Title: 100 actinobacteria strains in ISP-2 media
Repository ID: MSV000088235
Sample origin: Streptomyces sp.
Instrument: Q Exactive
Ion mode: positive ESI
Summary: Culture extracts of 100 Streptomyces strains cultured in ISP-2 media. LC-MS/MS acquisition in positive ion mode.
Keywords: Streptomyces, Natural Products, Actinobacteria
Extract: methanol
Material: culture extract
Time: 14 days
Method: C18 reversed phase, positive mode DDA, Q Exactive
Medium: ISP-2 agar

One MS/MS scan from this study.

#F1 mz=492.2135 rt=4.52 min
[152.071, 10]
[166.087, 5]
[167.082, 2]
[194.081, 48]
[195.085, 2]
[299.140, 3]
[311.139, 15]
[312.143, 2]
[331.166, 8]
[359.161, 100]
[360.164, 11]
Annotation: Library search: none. Ranked ion formulas (unconfirmed): C27H30N3O6+ 0.44. Small ions: 152.071 C8H10NO2+.
